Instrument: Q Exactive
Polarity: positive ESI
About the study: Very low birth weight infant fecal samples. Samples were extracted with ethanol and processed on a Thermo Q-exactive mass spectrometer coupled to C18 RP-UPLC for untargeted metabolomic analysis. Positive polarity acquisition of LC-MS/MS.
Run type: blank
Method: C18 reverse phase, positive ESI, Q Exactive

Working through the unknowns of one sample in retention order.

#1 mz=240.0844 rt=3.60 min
59.0496;4 <C3H7O+>
73.0288;5 <C3H5O2+>
86.0600;3
87.0442;74 <C4H7O2+>
88.0475;5
105.0335;9 <C7H5O+>
158.0814;31 <C7H12NO3+>
163.0752;9
172.0970;100 <C8H14NO3+>
173.1002;11
180.0632;3
240.0841;15 <precursor>
Ion C9H15NNaO5+, likely [M+Na]+ of C9H15NO5; structure open. This ion alone may not settle the call.

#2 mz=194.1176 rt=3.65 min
58.0656;16 <C3H8N+>
59.0496;1
89.0597;2
95.0492;3 <C6H7O+>
107.0493;2 <C7H7O+>
135.0441;50 <C8H7O2+>
136.0477;4
149.0596;1
167.0705;3
194.1176;100 <precursor>
[M]+ of C11H16NO2; a weak lead is (4-carboxyphenyl)methyl-trimethylazanium, C[N+](C)(C)Cc1ccc(C(=O)O)cc1 or something close to it.
Ranked candidates for C11H16NO2 [M]+: 0.39 (4-carboxyphenyl)methyl-trimethylazanium, C[N+](C)(C)Cc1ccc(C(=O)O)cc1; 0.06 (3-carboxyphenyl)methyl-trimethylazanium, C[N+](C)(C)Cc1cccc(C(=O)O)c1; 0.55 not listed

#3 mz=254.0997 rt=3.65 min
86.0603;3
87.0442;57 <C4H7O2+>
88.0475;2
101.0598;9 <C5H9O2+>
158.0813;3
172.0969;100 <C8H14NO3+>
173.1005;9
186.1127;14 <C9H16NO3+>
194.0786;6 <C8H13NNaO3+>
195.1378;2
254.0998;15 <precursor>
Tentatively 2-[acetyl(2-acetyloxyethyl)amino]ethyl acetate, CC(=O)OCCN(CCOC(C)=O)C(C)=O (C10H17NO5, [M+Na]+). Likely class: Carboxylic acids and derivatives.
Ranked candidates for C10H17NO5 [M+Na]+: 0.65 2-[acetyl(2-acetyloxyethyl)amino]ethyl acetate, CC(=O)OCCN(CCOC(C)=O)C(C)=O; 0.35 not listed

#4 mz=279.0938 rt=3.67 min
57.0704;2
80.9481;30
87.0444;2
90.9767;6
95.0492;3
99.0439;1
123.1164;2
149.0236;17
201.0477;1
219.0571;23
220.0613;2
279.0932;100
The ion is C18H16OP+.

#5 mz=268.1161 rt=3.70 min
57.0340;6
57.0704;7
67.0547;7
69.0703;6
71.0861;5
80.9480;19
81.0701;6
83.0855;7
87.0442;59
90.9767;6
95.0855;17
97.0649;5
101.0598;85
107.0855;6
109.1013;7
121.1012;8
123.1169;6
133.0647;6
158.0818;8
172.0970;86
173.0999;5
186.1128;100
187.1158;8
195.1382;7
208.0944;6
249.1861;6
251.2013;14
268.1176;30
Low-mass fragments fit 158.0818 C7H12NO3+, 123.1169 C9H15+, 121.1012 C9H13+, 109.1013 C8H13+, 107.0855 C8H11+, 95.0855 C7H11+, 87.0442 C4H7O2+, 83.0855 C6H11+, 81.0701 C6H9+, 69.0703 C5H9+, 67.0547 C5H7+, 57.0704 C4H9+, 57.0340 C3H5O+.

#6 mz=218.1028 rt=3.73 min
73.0287;55 <C3H5O2+>
74.0322;2
80.9481;54
82.9451;31
86.0601;17 <C4H8NO+>
87.0442;96 <C4H7O2+>
88.0476;3
90.9767;26
101.0597;2
158.0814;100 <C7H12NO3+>
159.0844;10
172.0966;17 <C8H14NO3+>
173.0995;3
203.1432;2
Ion C9H16NO5+, likely [M+H]+ of C9H15NO5; structure open.

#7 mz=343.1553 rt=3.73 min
80.9481;5
81.0701;4 <C6H9+>
95.0159;6
105.0336;67 <C7H5O+>
106.0368;4
163.0756;100 <C10H11O2+>
164.0791;12
Tentatively Di(propylene glycol) dibenzoate, CC(COCC(C)OC(=O)c1ccccc1)OC(=O)c1ccccc1 (C20H22O5, [M+H]+). Likely class: Benzene and substituted derivatives.
Ranked candidates for C20H22O5 [M+H]+: 0.60 Di(propylene glycol) dibenzoate, CC(COCC(C)OC(=O)c1ccccc1)OC(=O)c1ccccc1; 0.11 2-(2-benzoyloxypropoxy)propyl benzoate, CC(COC(=O)c1ccccc1)OCC(C)OC(=O)c1ccccc1; 0.10 3-(3-benzoyloxypropoxy)propyl benzoate, O=C(OCCCOCCCOC(=O)c1ccccc1)c1ccccc1; 0.09 2-(1-benzoyloxypropan-2-yloxy)propyl benzoate, CC(COC(=O)c1ccccc1)OC(C)COC(=O)c1ccccc1; 0.10 not listed

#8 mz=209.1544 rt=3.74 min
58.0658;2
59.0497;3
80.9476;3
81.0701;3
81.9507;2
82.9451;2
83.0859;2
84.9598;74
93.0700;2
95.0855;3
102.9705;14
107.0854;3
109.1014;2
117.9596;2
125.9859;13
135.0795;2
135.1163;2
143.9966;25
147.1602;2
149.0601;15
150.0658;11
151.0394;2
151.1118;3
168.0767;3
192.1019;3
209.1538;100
Tentative composition C13H21O2+. This scan alone may not settle the call. Much of the strong signal is not assigned to this ion.

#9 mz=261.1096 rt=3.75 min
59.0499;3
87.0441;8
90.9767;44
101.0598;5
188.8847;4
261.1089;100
The ion is C13H18NaO4+. This ion alone may not settle the call.

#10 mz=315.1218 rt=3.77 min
105.0336;19 <C7H5O+ benzoyl>
149.0600;100 <C9H9O2+ (piece *CCOC(=O)c1ccccc1)>
150.0633;12
Likely Diethylene glycol dibenzoate, O=C(OCCOCCOC(=O)c1ccccc1)c1ccccc1 (C18H18O5, [M+H]+).
Ranked candidates for C18H18O5 [M+H]+: 0.84 Diethylene glycol dibenzoate, O=C(OCCOCCOC(=O)c1ccccc1)c1ccccc1; 0.16 not listed

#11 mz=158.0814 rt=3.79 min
55.9350;8
57.0703;3
73.0287;100 <C3H5O2+>
86.0602;27 <C4H8NO+>
87.0442;70 <C4H7O2+>
88.0475;4
88.9685;3
90.9768;18
97.0651;8 <C6H9O+>
102.0915;15 <C5H12NO+>
112.0758;5 <C6H10NO+>
128.9511;12
135.9457;5
141.0915;4
146.9613;9
153.9562;5
158.0815;74 <precursor>
Tentative composition C7H12NO3+.

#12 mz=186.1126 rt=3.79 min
55.9349;5
57.0338;3
60.0449;10 <C2H6NO+>
81.0703;9 <C6H9+>
83.0858;10 <C6H11+>
84.9599;58
86.0600;3
87.0441;23 <C4H7O2+>
88.0218;21
95.0856;5 <C7H11+>
101.0598;100 <C5H9O2+>
102.9701;4
105.9349;3
114.9565;6
116.9519;6
116.9720;6
117.9797;13
118.9682;3
119.9751;4
123.0807;16 <C8H11O+>
123.9450;3
128.9506;4
134.0125;4
151.0754;5 <C9H11O2+>
162.0078;12
163.9394;5
181.9512;4
186.1118;22 <precursor>
Ion C9H16NO3+, likely [M+H]+ of C9H15NO3; structure open.

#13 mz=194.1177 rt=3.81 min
58.0656;16 <C3H8N+>
59.0495;1
89.0598;1
95.0494;2 <C6H7O+>
107.0492;2 <C7H7O+>
135.0441;52 <C8H7O2+>
136.0475;5
149.0599;1
167.0704;3
194.1177;100 <precursor>
[M]+ of C11H16NO2; a weak lead is (4-carboxyphenyl)methyl-trimethylazanium, C[N+](C)(C)Cc1ccc(C(=O)O)cc1 or something close to it.
Ranked candidates for C11H16NO2 [M]+: 0.39 (4-carboxyphenyl)methyl-trimethylazanium, C[N+](C)(C)Cc1ccc(C(=O)O)cc1; 0.06 (3-carboxyphenyl)methyl-trimethylazanium, C[N+](C)(C)Cc1cccc(C(=O)O)c1; 0.55 not listed

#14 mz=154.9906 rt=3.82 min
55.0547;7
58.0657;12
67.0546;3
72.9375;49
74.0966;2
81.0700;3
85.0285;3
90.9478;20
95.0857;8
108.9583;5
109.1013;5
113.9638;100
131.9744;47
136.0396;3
Reads as inorganic or metal-containing ion.

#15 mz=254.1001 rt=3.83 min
86.0603;3
87.0442;58 <C4H7O2+>
88.0478;3
101.0598;8 <C5H9O2+>
172.0970;100 <C8H14NO3+>
173.1005;9
186.1125;13 <C9H16NO3+>
194.0790;5 <C8H13NNaO3+>
254.0997;14 <precursor>
Tentatively 2-[acetyl(2-acetyloxyethyl)amino]ethyl acetate, CC(=O)OCCN(CCOC(C)=O)C(C)=O (C10H17NO5, [M+Na]+). Likely class: Carboxylic acids and derivatives.
Ranked candidates for C10H17NO5 [M+Na]+: 0.65 2-[acetyl(2-acetyloxyethyl)amino]ethyl acetate, CC(=O)OCCN(CCOC(C)=O)C(C)=O; 0.35 not listed

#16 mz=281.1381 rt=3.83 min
57.0704;2
69.0703;2
71.0495;3
81.0700;7 <C6H9+>
82.9452;7
83.0859;2
87.0441;16 <C4H7O2+>
95.0856;3
97.1011;2
101.0598;4
107.0857;2
109.1012;3
133.0649;100 <C9H9O+>
134.0684;11
158.0815;6
172.0970;21
186.1129;7
220.0608;3
240.0842;8
281.1359;3 <precursor>
Ion C15H21O5+, likely [M+H]+ of C15H20O5; structure open.

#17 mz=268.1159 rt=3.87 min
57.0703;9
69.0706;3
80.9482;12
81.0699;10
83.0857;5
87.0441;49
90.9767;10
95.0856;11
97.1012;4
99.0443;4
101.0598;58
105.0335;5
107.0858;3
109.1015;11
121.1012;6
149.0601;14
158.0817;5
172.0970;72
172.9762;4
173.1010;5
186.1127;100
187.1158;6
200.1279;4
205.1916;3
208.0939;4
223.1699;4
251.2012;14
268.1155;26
Low-mass fragments fit 158.0817 C7H12NO3+, 109.1015 C8H13+, 95.0856 C7H11+, 87.0441 C4H7O2+, 81.0699 C6H9+, 57.0703 C4H9+. Candidate ion formulas, none certain: C11H17F3NO3+ (87% of fragment height).

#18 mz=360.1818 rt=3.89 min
67.9288;2
73.9952;2
80.9479;3
95.0854;2
105.0336;29 <C7H5O+>
129.0180;18 <C5H5O4+>
163.0755;100 <C10H11O2+>
164.0792;14
185.0808;12 <C9H13O4+>
Tentatively Di(propylene glycol) dibenzoate, CC(COCC(C)OC(=O)c1ccccc1)OC(=O)c1ccccc1 (C20H22O5, [M+NH4]+). Likely class: Benzene and substituted derivatives.
Ranked candidates for C20H22O5 [M+NH4]+: 0.61 Di(propylene glycol) dibenzoate, CC(COCC(C)OC(=O)c1ccccc1)OC(=O)c1ccccc1; 0.14 2-(2-benzoyloxypropoxy)propyl benzoate, CC(COC(=O)c1ccccc1)OCC(C)OC(=O)c1ccccc1; 0.06 2-(1-benzoyloxypropan-2-yloxy)propyl benzoate, CC(COC(=O)c1ccccc1)OC(C)COC(=O)c1ccccc1; 0.04 3-(3-benzoyloxypropoxy)propyl benzoate, O=C(OCCCOCCCOC(=O)c1ccccc1)c1ccccc1; 0.15 not listed

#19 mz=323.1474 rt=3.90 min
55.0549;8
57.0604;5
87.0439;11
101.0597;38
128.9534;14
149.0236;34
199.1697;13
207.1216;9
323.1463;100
Low-mass fragments fit 87.0439 C4H7O2+, 55.0549 C4H7+.
